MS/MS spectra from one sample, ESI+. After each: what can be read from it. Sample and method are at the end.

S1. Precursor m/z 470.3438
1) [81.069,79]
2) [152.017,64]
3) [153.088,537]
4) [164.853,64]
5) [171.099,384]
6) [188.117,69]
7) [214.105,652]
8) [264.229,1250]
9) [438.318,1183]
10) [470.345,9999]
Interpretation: Losses from the precursor: CH4O to 438.318. By mass alone: 81.069 C6H9+. Elutes at 21.2 min.

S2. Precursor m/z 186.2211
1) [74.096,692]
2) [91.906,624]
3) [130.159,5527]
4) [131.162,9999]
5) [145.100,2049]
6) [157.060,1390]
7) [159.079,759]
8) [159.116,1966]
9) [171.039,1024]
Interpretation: Ion formula C12H28N+; adduct and structure open. Some main peaks are unassigned, so the spectrum may be mixed. Elutes at 21.2 min.

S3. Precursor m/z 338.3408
1) [69.070,4978] [C5H9+]
2) [83.085,8974] [C6H11+]
3) [95.085,5615] [C7H11+]
4) [97.101,9999] [C7H13+]
5) [111.116,4843] [C8H15+]
6) [114.091,5351] [C6H12NO+]
7) [135.117,6225] [C10H15+]
8) [149.132,5600] [C11H17+ (C11H27NO lost)]
9) [303.304,4938] [C22H39+ (H2O + NH3 lost)]
10) [338.341,6313] [C22H44NO+ precursor]
Interpretation: C22H44NO+; most likely C22H43NO as [M+H]+. No structure assigned. Likely class: Fatty Acyls. Estimated probability 0.96. Elutes at 21.3 min.

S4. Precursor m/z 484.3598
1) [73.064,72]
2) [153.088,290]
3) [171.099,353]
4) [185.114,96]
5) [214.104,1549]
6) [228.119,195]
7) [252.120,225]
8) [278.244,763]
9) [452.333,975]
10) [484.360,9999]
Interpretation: Tentative formulas, best first: C25H51NNaO6+ (score 0.21, explains 74%). Losses from the precursor: CH4O to 452.333. Elutes at 21.4 min.

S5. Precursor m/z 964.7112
1) [83.084,548] [C6H11+]
2) [85.101,1716] [C6H13+]
3) [87.044,2154] [C4H7O2+]
4) [89.059,9999] [C4H9O2+]
5) [97.100,608] [C7H13+]
6) [107.069,641] [C4H11O3+]
7) [117.090,869]
8) [133.085,4751] [C6H13O3+]
9) [177.112,1012] [C8H17O4+]
10) [659.568,334]
Interpretation: Tentatively CCCCCCCCCCCCCCCCOCCOCCOCCOCCOCCOCCOCCOCCOCCOCCOCCOCCOCCOCCOCCOCCO or a related isomer (C48H98O17, [M+NH4]+). Likely class: Organooxygen compounds. Estimated probability 0.60. Elutes at 21.4 min.
Candidates for C48H98O17 [M+NH4]+, with the chance of each: CCCCCCCCCCCCCCCCOCCOCCOCCOCCOCCOCCOCCOCCOCCOCCOCCOCCOCCOCCOCCOCCO 60%; not listed 40%

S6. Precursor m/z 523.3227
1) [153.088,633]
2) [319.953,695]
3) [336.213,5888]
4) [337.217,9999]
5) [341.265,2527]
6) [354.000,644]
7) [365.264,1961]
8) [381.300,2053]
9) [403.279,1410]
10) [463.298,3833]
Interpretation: Ion formula C27H48NaO8+; adduct and structure open. This scan alone may not settle the call. Elutes at 21.5 min.

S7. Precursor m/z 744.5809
1) [57.070,947] [C4H9+]
2) [71.085,1603] [C5H11+]
3) [73.065,1035] [C4H9O+]
4) [85.101,1758] [C6H13+]
5) [87.044,1192] [C4H7O2+]
6) [89.059,9999] [C4H9O2+]
7) [117.090,809] [C6H13O2+]
8) [133.086,4030] [C6H13O3+]
9) [177.112,928] [C8H17O4+]
10) [355.150,540]
Interpretation: Tentatively CCCCCCCCCCCCCCCCOCCOCCOCCOCCOCCOCCOCCOCCOCCOCCOCCO or a related isomer (C38H78O12, [M+NH4]+). Likely class: Organooxygen compounds. Estimated probability 0.61. Elutes at 21.6 min.
Candidates for C38H78O12 [M+NH4]+, with the chance of each: CCCCCCCCCCCCCCCCOCCOCCOCCOCCOCCOCCOCCOCCOCCOCCOCCO 61%; not listed 39%

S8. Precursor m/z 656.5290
1) [57.069,1080] [C4H9+]
2) [71.085,1954] [C5H11+]
3) [73.064,982] [C4H9O+]
4) [85.101,1941] [C6H13+]
5) [87.043,1199] [C4H7O2+]
6) [89.059,9999]
7) [107.084,574]
8) [133.086,3974]
9) [177.111,1306]
10) [215.958,569]
Interpretation: Tentatively CCCCCCCCCCCCCCCCOCCOCCOCCOCCOCCOCCOCCOCCOCCO or a related isomer (C34H70O10, [M+NH4]+). Likely class: Organooxygen compounds. Estimated probability 0.69. Elutes at 21.6 min.
Candidates for C34H70O10 [M+NH4]+, with the chance of each: CCCCCCCCCCCCCCCCOCCOCCOCCOCCOCCOCCOCCOCCOCCO 69%; not listed 31%

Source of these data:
MS platform: Q Exactive
Study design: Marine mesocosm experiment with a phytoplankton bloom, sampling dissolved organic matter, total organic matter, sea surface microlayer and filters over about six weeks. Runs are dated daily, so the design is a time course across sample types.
Sample: run type: blank
Dataset: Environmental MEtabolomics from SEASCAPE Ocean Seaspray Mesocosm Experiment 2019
Keywords: Environmental Metabolomics, Seaspray Aerosol, DOM, Dissolved Organic Matter, Exometabolome
Repository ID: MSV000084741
